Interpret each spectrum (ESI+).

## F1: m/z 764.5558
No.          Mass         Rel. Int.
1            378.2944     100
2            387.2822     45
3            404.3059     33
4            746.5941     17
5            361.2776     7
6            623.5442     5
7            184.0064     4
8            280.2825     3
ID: Best ion formula, uncertain: C44H79NO7P+. This scan alone may not settle the call. Elutes at 3428 s.

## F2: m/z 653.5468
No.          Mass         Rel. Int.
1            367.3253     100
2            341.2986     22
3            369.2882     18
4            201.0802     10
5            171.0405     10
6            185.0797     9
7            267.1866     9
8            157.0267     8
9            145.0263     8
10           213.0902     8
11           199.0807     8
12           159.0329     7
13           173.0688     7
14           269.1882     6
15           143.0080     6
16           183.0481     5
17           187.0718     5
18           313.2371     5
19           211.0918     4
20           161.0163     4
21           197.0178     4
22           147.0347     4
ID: Composition C43H73O4+; not identified further. This scan alone may not settle the call. Some main peaks are unassigned, so the spectrum may be mixed. Elutes at 3421 s.

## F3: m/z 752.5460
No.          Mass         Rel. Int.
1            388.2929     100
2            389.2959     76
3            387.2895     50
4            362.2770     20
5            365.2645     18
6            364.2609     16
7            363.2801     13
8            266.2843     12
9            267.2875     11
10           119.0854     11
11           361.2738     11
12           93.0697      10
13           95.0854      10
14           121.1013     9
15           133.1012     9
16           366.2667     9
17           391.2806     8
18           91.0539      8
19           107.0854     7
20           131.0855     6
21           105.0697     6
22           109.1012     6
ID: Low-mass fragments fit 133.1012 C10H13+, 131.0855 C10H11+, 121.1013 C9H13+, 119.0854 C9H11+, 109.1012 C8H13+, 107.0854 C8H11+, 105.0697 C8H9+, 95.0854 C7H11+, 93.0697 C7H9+, 91.0539 C7H7+. Elutes at 3340 s.

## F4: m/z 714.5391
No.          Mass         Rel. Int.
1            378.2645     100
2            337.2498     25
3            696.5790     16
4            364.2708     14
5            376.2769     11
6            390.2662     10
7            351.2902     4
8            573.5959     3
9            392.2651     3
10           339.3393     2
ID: Composition C40H77NO7P+; not identified further. This scan alone may not settle the call. Estimated probability 0.97. Elutes at 3442 s.
Fragment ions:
378.2645 = C22H36NO4+
351.2902 = C22H39O3+
337.2498 = C17H38O4P+

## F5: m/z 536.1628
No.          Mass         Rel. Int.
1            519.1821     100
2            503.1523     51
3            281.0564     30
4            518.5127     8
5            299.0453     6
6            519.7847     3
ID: Reads as siloxane background ion. This scan alone may not settle the call. Estimated probability 0.93. Elutes at 3330 s.

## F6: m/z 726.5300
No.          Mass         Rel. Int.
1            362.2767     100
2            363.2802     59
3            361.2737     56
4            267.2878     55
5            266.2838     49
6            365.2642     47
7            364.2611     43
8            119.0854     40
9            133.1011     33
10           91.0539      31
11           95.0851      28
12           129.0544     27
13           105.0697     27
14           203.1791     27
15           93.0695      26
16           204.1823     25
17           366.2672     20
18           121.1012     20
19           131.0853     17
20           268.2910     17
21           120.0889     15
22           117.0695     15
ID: Low-mass fragments fit 133.1011 C10H13+, 131.0853 C10H11+, 121.1012 C9H13+, 119.0854 C9H11+, 117.0695 C9H9+, 105.0697 C8H9+, 95.0851 C7H11+, 93.0695 C7H9+, 91.0539 C7H7+. Often a marker: 91.0539 (benzyl or tropylium); isomers are possible. Elutes at 3321 s.

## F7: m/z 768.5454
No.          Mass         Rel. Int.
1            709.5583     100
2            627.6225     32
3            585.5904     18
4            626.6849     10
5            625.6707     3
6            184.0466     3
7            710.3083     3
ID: Best ion formula, uncertain: C41H80NNaO8P+. This scan alone may not settle the call. Elutes at 3230 s.

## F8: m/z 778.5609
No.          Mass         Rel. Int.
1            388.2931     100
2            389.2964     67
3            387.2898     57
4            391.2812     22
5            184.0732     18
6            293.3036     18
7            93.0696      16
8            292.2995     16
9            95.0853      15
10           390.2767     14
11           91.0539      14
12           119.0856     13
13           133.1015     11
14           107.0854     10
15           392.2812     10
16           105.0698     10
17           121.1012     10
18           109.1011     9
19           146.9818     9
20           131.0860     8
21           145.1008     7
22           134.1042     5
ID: Low-mass fragments fit 145.1008 C11H13+, 133.1015 C10H13+, 131.0860 C10H11+, 121.1012 C9H13+, 119.0856 C9H11+, 109.1011 C8H13+, 107.0854 C8H11+, 105.0698 C8H9+, 95.0853 C7H11+, 93.0696 C7H9+, 91.0539 C7H7+. Elutes at 3366 s.

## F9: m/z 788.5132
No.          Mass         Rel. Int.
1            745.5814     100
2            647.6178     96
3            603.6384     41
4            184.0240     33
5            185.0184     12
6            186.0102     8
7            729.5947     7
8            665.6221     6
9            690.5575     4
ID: Best ion formula, uncertain: C43H76NNaO8P+. This scan alone may not settle the call. Some main peaks are unassigned, so the spectrum may be mixed. Elutes at 3256 s.

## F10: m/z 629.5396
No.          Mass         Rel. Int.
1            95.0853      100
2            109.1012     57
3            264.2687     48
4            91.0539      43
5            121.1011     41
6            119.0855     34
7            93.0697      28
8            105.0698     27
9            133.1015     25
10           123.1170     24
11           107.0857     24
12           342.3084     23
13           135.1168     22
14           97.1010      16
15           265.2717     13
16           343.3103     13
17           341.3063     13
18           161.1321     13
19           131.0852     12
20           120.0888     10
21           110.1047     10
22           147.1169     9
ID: Low-mass fragments fit 161.1321 C12H17+, 147.1169 C11H15+, 135.1168 C10H15+, 133.1015 C10H13+, 131.0852 C10H11+, 123.1170 C9H15+, 121.1011 C9H13+, 119.0855 C9H11+, 109.1012 C8H13+, 107.0857 C8H11+, 105.0698 C8H9+, 97.1010 C7H13+, 95.0853 C7H11+, 93.0697 C7H9+, 91.0539 C7H7+. Often a marker: 91.0539 (benzyl or tropylium); isomers are possible. Candidate ion formulas, none certain: C43H69N2O+ (89% of fragment height). Elutes at 3419 s.

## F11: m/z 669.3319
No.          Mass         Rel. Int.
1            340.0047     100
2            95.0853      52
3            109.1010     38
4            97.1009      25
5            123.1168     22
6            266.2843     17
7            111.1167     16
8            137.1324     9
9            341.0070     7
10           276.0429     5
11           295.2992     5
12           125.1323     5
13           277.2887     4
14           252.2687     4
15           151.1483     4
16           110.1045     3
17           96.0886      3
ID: Low-mass fragments fit 137.1324 C10H17+, 123.1168 C9H15+, 111.1167 C8H15+, 109.1010 C8H13+, 97.1009 C7H13+, 95.0853 C7H11+. Elutes at 3390 s.

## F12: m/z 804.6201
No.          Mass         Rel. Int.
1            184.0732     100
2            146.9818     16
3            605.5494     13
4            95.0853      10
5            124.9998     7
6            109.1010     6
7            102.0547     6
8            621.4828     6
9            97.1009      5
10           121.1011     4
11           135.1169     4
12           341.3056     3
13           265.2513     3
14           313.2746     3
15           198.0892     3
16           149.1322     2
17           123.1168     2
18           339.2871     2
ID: Low-mass fragments fit 109.1010 C8H13+, 102.0547 C4H8NO2+, 95.0853 C7H11+. Elutes at 3231 s.

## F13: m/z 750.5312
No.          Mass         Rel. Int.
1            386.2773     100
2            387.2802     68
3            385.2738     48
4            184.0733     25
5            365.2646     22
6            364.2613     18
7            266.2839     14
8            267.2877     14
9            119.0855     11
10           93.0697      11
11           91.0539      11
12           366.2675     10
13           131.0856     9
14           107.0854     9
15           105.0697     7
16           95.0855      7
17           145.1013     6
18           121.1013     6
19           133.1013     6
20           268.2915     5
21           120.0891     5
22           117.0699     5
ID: Low-mass fragments fit 145.1013 C11H13+, 133.1013 C10H13+, 131.0856 C10H11+, 121.1013 C9H13+, 119.0855 C9H11+, 107.0854 C8H11+, 105.0697 C8H9+, 95.0855 C7H11+, 93.0697 C7H9+, 91.0539 C7H7+. Elutes at 3280 s.

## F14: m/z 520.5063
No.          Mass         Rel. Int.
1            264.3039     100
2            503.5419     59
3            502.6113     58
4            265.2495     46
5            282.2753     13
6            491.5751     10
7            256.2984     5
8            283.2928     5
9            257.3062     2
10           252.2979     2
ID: Best ion formula, uncertain: C34H66NO2+. Some main peaks are unassigned, so the spectrum may be mixed. Elutes at 3356 s.

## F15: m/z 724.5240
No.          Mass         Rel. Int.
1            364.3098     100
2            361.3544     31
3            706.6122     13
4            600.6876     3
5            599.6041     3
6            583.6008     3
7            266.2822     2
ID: A weak lead: PE 36:3, C41H76NO8P, [M+H-H2O]+. This scan alone may not settle the call. Estimated probability 0.67. Elutes at 3317 s.

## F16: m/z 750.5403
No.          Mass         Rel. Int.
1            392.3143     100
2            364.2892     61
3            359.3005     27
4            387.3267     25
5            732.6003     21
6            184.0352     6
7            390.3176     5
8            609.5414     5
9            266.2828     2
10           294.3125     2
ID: Best ion formula, uncertain: C43H77NO7P+. This scan alone may not settle the call. Estimated probability 0.72. Elutes at 3403 s.
Fragment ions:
392.3143 = C24H42NO3+
390.3176 = C28H40N+
387.3267 = C26H43O2+

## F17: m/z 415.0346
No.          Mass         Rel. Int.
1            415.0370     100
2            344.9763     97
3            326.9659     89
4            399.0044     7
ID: Reads as inorganic or metal-containing ion. Estimated probability 0.80. Elutes at 3333 s.

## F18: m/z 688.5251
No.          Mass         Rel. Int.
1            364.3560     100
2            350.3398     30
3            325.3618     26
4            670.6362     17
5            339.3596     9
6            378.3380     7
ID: Likely formula C38H74NO7P ([M+H]+, ion C38H75NO7P+). This scan alone may not settle the call. Estimated probability 0.93. Elutes at 3385 s.
Fragment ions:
378.3380 = C24H44NO2+
364.3560 = C24H46NO+

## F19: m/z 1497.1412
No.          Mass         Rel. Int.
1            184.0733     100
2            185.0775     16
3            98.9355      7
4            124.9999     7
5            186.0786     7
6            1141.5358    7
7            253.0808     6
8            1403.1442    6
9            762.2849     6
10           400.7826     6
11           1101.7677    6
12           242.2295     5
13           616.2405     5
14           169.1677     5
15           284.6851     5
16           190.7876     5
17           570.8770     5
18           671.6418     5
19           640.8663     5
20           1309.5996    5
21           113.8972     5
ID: Best ion formula, uncertain: C82H164NO17P2+. This scan alone may not settle the call. Estimated probability 0.79. Elutes at 3444 s.
Fragment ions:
1101.7677 = C57H115O15P2+
184.0733 = C5H15NO4P+
124.9999 = C2H6O4P+

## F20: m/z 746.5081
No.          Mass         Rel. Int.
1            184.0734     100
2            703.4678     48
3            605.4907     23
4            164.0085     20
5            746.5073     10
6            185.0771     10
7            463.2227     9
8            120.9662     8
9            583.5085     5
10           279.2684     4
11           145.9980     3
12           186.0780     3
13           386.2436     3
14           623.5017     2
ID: Best ion formula, uncertain: C41H74NNaO7P+. Likely class: Glycerophospholipids. This scan alone may not settle the call. Estimated probability 0.71. Elutes at 3336 s.
Fragment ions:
746.5073 = precursor
703.4678 = C39H69NaO7P+ loss of C2H5N
463.2227 = C23H37NaO6P+
279.2684 = C19H35O+
164.0085 = C2H8NNaO4P+

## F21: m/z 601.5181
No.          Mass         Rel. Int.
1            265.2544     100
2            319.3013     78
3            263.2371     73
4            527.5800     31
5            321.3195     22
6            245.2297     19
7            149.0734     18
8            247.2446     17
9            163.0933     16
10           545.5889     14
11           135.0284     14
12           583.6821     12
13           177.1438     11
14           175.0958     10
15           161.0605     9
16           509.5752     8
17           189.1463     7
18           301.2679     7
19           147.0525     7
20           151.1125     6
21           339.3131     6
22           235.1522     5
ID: Best ion formula, uncertain: C39H69O4+. Elutes at 3262 s.

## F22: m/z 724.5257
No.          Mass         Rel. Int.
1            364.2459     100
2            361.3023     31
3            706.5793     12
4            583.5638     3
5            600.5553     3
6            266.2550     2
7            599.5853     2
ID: Best ion formula, uncertain: C41H75NO7P+. Elutes at 3382 s.

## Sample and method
Organism or sample type: Homo sapiens
Mass spectrometer: LTQ Orbitrap Velos
Preparation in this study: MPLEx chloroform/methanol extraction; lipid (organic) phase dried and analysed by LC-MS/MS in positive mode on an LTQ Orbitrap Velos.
Method: lipidomics, positive mode
Material: Calu-3 2B4 cells
Time: 0 hours
Treatment: icMERS-CoV infection
Project: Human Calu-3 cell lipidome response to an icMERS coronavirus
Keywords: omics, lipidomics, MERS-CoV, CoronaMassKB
